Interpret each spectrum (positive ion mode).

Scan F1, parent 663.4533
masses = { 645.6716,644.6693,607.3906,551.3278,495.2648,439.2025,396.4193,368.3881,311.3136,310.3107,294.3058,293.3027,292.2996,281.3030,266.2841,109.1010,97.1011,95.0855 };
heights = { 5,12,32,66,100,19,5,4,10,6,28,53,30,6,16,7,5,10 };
label = ["","","C38H56O4P+ (C4H8 lost)","C34H48O4P+ (C8H16 lost)","C30H40O4P+ (C12H24 lost)","C26H32O4P+","","","","","","","","","","C8H13+","C7H13+","C7H11+"]
ID: Likely Tris(2,4-di-tert-butylphenyl)phosphate, CC(C)(C)c1ccc(OP(=O)(Oc2ccc(C(C)(C)C)cc2C(C)(C)C)Oc2ccc(C(C)(C)C)cc2C(C)(C)C)c(C(C)(C)C)c1 or a close isomer (C42H63O4P, [M+H]+). (p = 0.77). It comes off at 63.3 min.
Structure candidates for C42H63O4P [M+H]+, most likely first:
- Tris(2,4-di-tert-butylphenyl)phosphate, CC(C)(C)c1ccc(OP(=O)(Oc2ccc(C(C)(C)C)cc2C(C)(C)C)Oc2ccc(C(C)(C)C)cc2C(C)(C)C)c(C(C)(C)C)c1 (0.37)
- tris(3,5-ditert-butylphenyl) phosphate, CC(C)(C)c1cc(OP(=O)(Oc2cc(C(C)(C)C)cc(C(C)(C)C)c2)Oc2cc(C(C)(C)C)cc(C(C)(C)C)c2)cc(C(C)(C)C)c1 (0.06)
- tris(2,5-ditert-butylphenyl) phosphate, CC(C)(C)c1ccc(C(C)(C)C)c(OP(=O)(Oc2cc(C(C)(C)C)ccc2C(C)(C)C)Oc2cc(C(C)(C)C)ccc2C(C)(C)C)c1 (0.04)
- other (0.53)

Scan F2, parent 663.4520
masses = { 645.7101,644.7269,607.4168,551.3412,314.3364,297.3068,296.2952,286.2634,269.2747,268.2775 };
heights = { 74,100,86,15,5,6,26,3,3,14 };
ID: The ion is C42H64O4P+. A better scan would help confirm this. Much of the strong signal is not assigned to this ion. It comes off at 62.2 min.

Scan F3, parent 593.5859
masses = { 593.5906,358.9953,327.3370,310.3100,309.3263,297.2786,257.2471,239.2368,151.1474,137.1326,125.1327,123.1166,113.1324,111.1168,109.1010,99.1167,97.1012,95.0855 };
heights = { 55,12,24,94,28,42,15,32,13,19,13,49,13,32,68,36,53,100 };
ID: Small ions: 151.1474 C11H19+, 137.1326 C10H17+, 125.1327 C9H17+, 123.1166 C9H15+, 113.1324 C8H17+, 111.1168 C8H15+, 109.1010 C8H13+, 99.1167 C7H15+, 97.1012 C7H13+, 95.0855 C7H11+. Formula: undetermined. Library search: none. It comes off at 62.7 min.

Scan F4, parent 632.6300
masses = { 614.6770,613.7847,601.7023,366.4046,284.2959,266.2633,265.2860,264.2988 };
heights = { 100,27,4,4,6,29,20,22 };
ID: Ion formula probably C42H82NO2+. A better scan would help confirm this. Much of the strong signal is not assigned to this ion. It comes off at 57.3 min.

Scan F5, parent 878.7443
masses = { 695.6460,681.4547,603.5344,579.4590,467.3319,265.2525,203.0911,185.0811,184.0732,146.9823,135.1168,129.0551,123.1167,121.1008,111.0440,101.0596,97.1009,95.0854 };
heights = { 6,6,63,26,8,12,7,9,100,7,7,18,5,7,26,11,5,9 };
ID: Small ions: 135.1168 C10H15+, 129.0551 C6H9O3+, 121.1008 C9H13+, 111.0440 C6H7O2+, 101.0596 C5H9O2+, 97.1009 C7H13+, 95.0854 C7H11+. Formula: undetermined. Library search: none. It comes off at 61.7 min.

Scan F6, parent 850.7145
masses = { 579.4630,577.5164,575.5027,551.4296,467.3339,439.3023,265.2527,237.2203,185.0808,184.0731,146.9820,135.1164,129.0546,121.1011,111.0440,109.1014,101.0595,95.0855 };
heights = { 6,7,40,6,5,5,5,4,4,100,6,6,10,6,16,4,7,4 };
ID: Small ions: 135.1164 C10H15+, 129.0546 C6H9O3+, 121.1011 C9H13+, 111.0440 C6H7O2+, 101.0595 C5H9O2+. Formula: undetermined. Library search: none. It comes off at 59.8 min.

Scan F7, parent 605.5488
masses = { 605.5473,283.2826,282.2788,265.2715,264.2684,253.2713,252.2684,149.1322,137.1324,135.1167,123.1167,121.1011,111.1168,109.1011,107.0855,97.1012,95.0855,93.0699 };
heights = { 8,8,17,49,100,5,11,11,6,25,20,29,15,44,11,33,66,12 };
label = ["C39H73O4+ (precursor)","","","","","","","C11H17+","C10H17+","C10H15+","C9H15+","C9H13+","C8H15+","C8H13+","C8H11+","C7H13+","C7H11+","C7H9+"]
ID: Ion formula probably C39H73O4+. Likely class: Glycerolipids. A better scan would help confirm this. (p = 0.89). It comes off at 57.8 min.

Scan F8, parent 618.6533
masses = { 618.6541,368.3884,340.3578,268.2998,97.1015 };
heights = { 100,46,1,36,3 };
label = ["C42H84NO+ (precursor)","C24H50NO+","","C18H38N+","C7H13+"]
ID: Likely formula C42H83NO ([M+H]+, ion C42H84NO+). (p = 0.72). It comes off at 62.9 min.
Structure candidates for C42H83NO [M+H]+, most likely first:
- N-[(Z)-octadec-9-enyl]tetracosanamide, CCCCCCCCC=CCCCCCCCCNC(=O)CCCCCCCCCCCCCCCCCCCCCCC (0.50)
- other (0.50)

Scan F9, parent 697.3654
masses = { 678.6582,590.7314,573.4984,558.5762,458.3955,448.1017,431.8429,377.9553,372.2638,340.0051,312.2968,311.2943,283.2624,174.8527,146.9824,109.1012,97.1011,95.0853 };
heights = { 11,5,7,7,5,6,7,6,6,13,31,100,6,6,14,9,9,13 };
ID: Small ions: 109.1012 C8H13+, 97.1011 C7H13+, 95.0853 C7H11+. Formula: undetermined. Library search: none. It comes off at 57.5 min.

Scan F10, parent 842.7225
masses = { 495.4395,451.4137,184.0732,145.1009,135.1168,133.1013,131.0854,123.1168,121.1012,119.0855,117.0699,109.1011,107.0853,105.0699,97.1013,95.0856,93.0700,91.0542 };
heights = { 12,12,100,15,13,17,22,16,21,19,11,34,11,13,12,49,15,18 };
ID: Small ions: 145.1009 C11H13+, 135.1168 C10H15+, 133.1013 C10H13+, 131.0854 C10H11+, 123.1168 C9H15+, 121.1012 C9H13+, 119.0855 C9H11+, 117.0699 C9H9+, 109.1011 C8H13+, 107.0853 C8H11+, 105.0699 C8H9+, 97.1013 C7H13+, 95.0856 C7H11+, 93.0700 C7H9+, 91.0542 C7H7+. Formula: undetermined. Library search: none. It comes off at 64.3 min.

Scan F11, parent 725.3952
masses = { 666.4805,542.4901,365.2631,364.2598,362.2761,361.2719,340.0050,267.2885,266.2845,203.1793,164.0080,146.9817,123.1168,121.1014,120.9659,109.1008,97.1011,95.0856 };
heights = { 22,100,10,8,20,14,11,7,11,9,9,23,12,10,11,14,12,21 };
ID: Small ions: 123.1168 C9H15+, 121.1014 C9H13+, 109.1008 C8H13+, 97.1011 C7H13+, 95.0856 C7H11+. Formula: undetermined. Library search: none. It comes off at 62.2 min.

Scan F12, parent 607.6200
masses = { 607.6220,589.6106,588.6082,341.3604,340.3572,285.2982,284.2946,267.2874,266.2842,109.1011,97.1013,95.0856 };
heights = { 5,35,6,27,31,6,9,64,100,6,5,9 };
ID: Ion formula probably C40H80NO2+. What was isolated is the M+1 isotope of that ion. (p = 0.70). It comes off at 57.9 min.

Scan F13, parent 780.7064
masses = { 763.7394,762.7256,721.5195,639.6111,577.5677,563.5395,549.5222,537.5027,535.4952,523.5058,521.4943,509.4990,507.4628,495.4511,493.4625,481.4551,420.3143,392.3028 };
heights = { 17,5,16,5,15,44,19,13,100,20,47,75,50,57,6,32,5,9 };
label = ["","","","","","C37H71O3+","C36H69O3+","","","","C34H65O3+","","","","C32H61O3+","","",""]
ID: Ion formula probably C48H94NO6+. (p = 0.53). It comes off at 65.3 min.

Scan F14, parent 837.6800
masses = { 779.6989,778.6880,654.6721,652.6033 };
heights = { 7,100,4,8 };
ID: Ion formula probably C47H95N2NaO6P+. It comes off at 59.0 min.

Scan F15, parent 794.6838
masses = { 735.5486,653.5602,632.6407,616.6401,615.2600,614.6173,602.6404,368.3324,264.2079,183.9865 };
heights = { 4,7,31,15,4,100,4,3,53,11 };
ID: Ion formula probably C48H92NO7+. It comes off at 58.1 min.

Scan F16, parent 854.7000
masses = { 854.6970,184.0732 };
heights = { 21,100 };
label = ["C50H97NO7P+ (precursor)","C5H15NO4P+"]
ID: Ion formula probably C50H97NO7P+. (p = 0.60). It comes off at 58.2 min.

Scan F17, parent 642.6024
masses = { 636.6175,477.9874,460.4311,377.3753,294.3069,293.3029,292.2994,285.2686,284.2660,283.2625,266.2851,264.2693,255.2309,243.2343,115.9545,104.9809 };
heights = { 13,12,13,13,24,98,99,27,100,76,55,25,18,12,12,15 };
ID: Ion formula probably C39H80NO5+. It comes off at 60.3 min.

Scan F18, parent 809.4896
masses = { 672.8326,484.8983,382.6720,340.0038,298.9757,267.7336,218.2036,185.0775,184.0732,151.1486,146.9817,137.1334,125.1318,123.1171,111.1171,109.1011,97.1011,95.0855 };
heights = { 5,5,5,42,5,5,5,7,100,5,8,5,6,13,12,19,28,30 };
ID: Small ions: 125.1318 C9H17+, 123.1171 C9H15+, 111.1171 C8H15+, 109.1011 C8H13+, 97.1011 C7H13+, 95.0855 C7H11+. Formula: undetermined. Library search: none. It comes off at 62.3 min.

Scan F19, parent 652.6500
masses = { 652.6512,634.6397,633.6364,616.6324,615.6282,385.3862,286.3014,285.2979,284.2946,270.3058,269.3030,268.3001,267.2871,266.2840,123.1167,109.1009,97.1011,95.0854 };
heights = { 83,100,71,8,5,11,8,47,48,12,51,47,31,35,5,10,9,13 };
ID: Ion formula probably C42H84NO3+. What was isolated is the M+2 isotope of that ion. It comes off at 58.6 min.

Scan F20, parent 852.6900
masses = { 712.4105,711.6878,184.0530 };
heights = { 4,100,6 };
label = ["","C45H91O5+ (C3H4NNaO4 lost)",""]
ID: A weak lead: HexCer 42:0;O3, C48H95NO9, [M+Na]+. Another ion of the same compound would help confirm this. (p = 0.52). It comes off at 58.2 min.

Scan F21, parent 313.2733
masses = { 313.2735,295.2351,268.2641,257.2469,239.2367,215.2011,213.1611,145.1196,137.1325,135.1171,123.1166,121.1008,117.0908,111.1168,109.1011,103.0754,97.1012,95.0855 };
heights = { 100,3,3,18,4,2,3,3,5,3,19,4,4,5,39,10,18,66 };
label = ["C19H37O3+ (precursor)","","","C16H33O2+ (C3H4O lost)","C16H31O+ (C3H6O2 lost)","","","","C10H17+ (C9H20O3 lost)","C10H15+ (C9H22O3 lost)","C9H15+ (C10H22O3 lost)","C9H13+ (C10H24O3 lost)","C6H13O2+ (C13H24O lost)","C8H15+","C8H13+","C5H11O2+","C7H13+","C7H11+"]
ID: Likely the lipid MG 16:0 (C19H38O4, [M+H-H2O]+). (p = 0.72). It comes off at 60.2 min.

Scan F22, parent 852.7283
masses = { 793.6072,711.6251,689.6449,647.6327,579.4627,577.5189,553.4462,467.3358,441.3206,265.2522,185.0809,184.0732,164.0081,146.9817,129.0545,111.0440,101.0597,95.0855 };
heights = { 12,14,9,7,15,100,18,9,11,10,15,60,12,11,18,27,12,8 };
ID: Small ions: 129.0545 C6H9O3+, 111.0440 C6H7O2+, 101.0597 C5H9O2+, 95.0855 C7H11+. Formula: undetermined. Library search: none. It comes off at 61.6 min.

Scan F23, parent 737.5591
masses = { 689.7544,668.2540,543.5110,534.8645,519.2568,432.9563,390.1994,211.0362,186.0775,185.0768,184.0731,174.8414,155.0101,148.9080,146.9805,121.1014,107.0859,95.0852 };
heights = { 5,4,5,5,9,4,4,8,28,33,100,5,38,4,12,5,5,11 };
label = ["","","","","","","","C6H12O6P+","","","C5H15NO4P+","","C3H8O5P+","","","C9H13+","C8H11+","C7H11+"]
ID: Likely the lipid SM 37:5;O2 (C42H77N2O6P, [M+H]+). (p = 0.75). It comes off at 63.3 min.

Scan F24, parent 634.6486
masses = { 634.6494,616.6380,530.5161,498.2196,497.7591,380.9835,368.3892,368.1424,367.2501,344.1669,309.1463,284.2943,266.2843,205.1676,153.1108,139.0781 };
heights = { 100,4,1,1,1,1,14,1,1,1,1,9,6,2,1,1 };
label = ["C42H84NO2+ (precursor)","C42H82NO+ (H2O lost)","","","","","C24H50NO+","","","","","C18H38NO+","C18H36N+","","",""]
ID: A weak lead: Cer 42:0;O2, C42H85NO3, [M+H-H2O]+. A better scan would help confirm this. (p = 0.68). It comes off at 61.8 min.

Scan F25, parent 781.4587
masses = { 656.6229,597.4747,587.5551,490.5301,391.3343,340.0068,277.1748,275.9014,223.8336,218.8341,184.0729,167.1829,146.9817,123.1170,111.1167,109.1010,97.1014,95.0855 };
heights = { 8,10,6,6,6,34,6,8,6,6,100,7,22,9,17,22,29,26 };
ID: Small ions: 123.1170 C9H15+, 111.1167 C8H15+, 109.1010 C8H13+, 97.1014 C7H13+, 95.0855 C7H11+. Formula: undetermined. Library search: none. It comes off at 62.0 min.

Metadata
Source: Homo sapiens
Acquired on: LTQ Orbitrap Velos
Preparation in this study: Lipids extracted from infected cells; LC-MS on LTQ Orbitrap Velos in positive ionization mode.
Time: 24 h post-infection
Material: cells
Dose: MOI 5
Strain: 2B4
Method: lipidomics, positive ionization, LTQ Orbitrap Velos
Treatment: icSARS-CoV delta ORF6 mutant infection
Dataset: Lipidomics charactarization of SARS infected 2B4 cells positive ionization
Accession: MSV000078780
